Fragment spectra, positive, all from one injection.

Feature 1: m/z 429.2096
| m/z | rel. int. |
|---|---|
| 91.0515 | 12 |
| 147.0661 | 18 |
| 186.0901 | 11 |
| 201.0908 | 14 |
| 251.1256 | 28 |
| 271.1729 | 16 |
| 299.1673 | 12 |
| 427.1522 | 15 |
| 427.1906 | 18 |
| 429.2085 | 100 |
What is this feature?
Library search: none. Formula candidates: C23H27F2N4O2+, score 0.14. Elutes at 2.2 min.

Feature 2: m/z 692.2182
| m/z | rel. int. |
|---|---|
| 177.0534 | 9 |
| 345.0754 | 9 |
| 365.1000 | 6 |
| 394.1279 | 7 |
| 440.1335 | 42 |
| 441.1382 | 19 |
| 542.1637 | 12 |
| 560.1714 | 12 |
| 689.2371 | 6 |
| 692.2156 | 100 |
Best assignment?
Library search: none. Formula candidates: C32H38NO16+, score 0.46. Precursor loses C5H8O4 to 560.1714. Elutes at 2.5 min.

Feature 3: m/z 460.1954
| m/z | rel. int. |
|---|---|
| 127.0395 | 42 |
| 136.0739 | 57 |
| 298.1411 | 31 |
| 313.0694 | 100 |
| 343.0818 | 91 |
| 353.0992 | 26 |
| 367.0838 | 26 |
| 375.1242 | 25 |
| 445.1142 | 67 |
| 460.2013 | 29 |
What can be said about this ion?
Ion C24H30NO8+, likely [M+H]+ of C24H29NO8; structure open. This scan alone may not settle the call. Estimated probability 0.86. Elutes at 2.6 min.

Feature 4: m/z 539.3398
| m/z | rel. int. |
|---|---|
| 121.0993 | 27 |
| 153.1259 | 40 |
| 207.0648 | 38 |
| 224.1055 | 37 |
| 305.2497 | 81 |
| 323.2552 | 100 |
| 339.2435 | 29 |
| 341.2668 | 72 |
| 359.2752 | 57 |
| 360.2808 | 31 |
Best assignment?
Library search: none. Formula: undetermined. Precursor loses C6H12O6 to 359.2752. Elutes at 2.6 min.

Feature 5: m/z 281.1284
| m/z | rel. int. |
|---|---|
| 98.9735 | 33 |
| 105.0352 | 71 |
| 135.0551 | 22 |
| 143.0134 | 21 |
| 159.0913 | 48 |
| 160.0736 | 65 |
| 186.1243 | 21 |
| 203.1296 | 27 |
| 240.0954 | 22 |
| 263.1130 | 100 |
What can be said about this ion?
Ion C17H17N2O2+, likely [M+H]+ of C17H16N2O2; structure open. Elutes at 3.4 min.

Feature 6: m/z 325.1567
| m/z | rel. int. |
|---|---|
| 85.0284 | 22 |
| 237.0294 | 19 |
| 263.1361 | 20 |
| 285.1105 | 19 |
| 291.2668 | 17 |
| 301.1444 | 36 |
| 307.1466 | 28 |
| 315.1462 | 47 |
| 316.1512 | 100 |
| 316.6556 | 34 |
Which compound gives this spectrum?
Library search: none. Formula: undetermined. Precursor loses H2O to 307.1466. Low-mass fragments fit 85.0284 C4H5O2+. Elutes at 3.4 min.

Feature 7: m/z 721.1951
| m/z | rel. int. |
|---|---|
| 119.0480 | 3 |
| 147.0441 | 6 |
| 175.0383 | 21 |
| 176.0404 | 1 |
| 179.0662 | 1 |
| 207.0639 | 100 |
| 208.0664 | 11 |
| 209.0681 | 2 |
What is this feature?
Ion formula probably C33H37O18+. Estimated probability 0.67. Elutes at 3.6 min.

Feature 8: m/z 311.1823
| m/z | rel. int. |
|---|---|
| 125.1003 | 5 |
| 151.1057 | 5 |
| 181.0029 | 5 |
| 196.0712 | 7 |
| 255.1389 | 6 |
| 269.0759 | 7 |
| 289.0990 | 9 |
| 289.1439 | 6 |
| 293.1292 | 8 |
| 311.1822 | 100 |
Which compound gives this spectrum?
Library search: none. Formula: undetermined. Elutes at 3.9 min.

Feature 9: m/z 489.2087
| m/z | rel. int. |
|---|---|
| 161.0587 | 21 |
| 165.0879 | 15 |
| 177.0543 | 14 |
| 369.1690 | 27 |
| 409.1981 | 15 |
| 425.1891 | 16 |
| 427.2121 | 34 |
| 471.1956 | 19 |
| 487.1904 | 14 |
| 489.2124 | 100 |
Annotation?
Composition C26H33O9+; not identified further. This scan alone may not settle the call. Elutes at 4.3 min.

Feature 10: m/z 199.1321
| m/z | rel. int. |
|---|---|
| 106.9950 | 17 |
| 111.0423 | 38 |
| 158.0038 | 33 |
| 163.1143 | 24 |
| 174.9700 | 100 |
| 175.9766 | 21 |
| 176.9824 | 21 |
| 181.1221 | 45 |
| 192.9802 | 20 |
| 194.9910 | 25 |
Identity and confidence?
Ion formula probably C11H19O3+. This scan alone may not settle the call. Much of the strong signal is not assigned to this ion. Elutes at 4.5 min.

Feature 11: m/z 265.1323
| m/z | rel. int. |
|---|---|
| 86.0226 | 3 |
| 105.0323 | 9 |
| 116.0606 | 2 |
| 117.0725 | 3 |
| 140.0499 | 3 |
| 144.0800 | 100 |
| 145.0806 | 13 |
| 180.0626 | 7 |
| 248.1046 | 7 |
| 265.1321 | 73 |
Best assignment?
Tentatively N-[2-(1H-indol-3-yl)ethyl]benzamide, O=C(NCCc1c[nH]c2ccccc12)c1ccccc1 (C17H16N2O, [M+H]+). Class: Indoles and derivatives. This scan alone may not settle the call. Estimated probability 0.61. Elutes at 4.7 min.
Possible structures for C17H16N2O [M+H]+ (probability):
  N-[2-(1H-indol-3-yl)ethyl]benzamide, O=C(NCCc1c[nH]c2ccccc12)c1ccccc1, p=0.61
  2-[2-(1H-indol-3-yl)ethyliminomethyl]phenol, Oc1ccccc1C=NCCc1c[nH]c2ccccc12, p=0.04
  not listed, p=0.35

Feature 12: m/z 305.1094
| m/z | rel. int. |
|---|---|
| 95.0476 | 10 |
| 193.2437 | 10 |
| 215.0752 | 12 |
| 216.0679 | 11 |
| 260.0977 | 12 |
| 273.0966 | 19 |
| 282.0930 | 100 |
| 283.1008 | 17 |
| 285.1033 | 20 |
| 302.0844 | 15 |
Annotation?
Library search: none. Formula: undetermined. Precursor loses HF to 285.1033. Elutes at 4.8 min.

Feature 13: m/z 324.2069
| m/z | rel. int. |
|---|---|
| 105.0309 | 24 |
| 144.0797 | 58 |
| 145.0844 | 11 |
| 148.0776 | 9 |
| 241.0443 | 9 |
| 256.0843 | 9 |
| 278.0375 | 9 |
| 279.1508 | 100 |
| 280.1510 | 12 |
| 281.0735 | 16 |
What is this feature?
Ion formula probably C20H26N3O+. Estimated probability 0.61. Elutes at 5.0 min.

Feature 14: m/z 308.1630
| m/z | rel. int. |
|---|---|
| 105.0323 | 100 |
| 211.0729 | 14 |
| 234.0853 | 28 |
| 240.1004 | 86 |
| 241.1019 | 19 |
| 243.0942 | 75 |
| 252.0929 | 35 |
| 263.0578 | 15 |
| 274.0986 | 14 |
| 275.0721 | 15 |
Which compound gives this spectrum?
Ion formula probably C20H22NO2+. This scan alone may not settle the call. Much of the strong signal is not assigned to this ion. Elutes at 5.7 min.

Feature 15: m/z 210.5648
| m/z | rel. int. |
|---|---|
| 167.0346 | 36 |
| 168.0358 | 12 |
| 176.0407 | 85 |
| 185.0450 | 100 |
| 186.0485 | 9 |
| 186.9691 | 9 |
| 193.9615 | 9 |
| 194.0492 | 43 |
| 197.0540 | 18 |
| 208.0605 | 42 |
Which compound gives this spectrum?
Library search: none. Formula: undetermined. Elutes at 6.1 min.

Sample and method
Organism or sample type: Citrus sinensis
Acquired on: maXis 4G
Preparation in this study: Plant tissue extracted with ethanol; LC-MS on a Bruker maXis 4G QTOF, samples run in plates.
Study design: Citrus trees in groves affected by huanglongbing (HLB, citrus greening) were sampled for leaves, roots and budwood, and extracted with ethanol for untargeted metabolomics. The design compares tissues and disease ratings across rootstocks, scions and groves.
Material: Budwood
Hlb disease rating: 3
Strain: Temple
Genotype: rootstock: Cleopatra Mandarin
Title: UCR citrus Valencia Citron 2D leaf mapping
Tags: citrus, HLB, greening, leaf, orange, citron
